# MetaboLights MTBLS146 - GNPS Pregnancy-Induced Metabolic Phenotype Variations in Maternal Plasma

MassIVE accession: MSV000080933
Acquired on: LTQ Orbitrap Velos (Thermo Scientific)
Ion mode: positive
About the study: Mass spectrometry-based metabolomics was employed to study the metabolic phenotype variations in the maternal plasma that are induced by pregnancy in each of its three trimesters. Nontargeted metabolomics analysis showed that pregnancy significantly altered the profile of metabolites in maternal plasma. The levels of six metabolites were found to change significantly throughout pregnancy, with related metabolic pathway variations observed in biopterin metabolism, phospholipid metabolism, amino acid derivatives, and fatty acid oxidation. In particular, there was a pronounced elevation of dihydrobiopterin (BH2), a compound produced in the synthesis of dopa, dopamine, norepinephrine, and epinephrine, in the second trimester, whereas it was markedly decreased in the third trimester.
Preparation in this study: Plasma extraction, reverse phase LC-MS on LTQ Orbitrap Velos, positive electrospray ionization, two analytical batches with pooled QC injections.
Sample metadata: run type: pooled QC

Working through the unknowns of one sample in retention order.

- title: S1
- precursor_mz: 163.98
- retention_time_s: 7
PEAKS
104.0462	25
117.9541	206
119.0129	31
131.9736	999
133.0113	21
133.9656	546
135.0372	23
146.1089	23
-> Reads as inorganic or metal-containing ion. A better scan would help confirm this.

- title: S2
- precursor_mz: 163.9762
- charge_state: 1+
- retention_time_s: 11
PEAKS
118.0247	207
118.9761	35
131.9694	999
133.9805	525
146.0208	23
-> Reads as inorganic or metal-containing ion. A better scan would help confirm this.

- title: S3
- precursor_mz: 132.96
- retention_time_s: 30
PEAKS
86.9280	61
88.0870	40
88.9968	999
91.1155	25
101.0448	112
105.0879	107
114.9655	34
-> Reads as inorganic or metal-containing ion. A better scan would help confirm this.

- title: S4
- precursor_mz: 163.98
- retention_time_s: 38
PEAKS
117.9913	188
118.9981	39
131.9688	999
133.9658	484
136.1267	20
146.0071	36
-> Reads as inorganic or metal-containing ion. A better scan would help confirm this.

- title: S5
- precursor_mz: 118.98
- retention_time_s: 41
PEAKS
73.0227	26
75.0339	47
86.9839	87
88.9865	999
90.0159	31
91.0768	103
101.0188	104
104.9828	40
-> Reads as inorganic or metal-containing ion. A better scan would help confirm this.

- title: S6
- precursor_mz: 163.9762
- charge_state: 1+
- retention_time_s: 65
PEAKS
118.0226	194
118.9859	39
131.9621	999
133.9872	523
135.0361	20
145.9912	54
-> Reads as inorganic or metal-containing ion. A better scan would help confirm this.

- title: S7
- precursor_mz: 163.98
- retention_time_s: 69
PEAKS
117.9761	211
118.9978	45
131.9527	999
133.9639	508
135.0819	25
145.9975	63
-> Reads as inorganic or metal-containing ion.

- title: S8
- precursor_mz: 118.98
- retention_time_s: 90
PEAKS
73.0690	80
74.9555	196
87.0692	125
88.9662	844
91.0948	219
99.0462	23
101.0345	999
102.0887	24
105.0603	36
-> Reads as inorganic or metal-containing ion. A better scan would help confirm this.
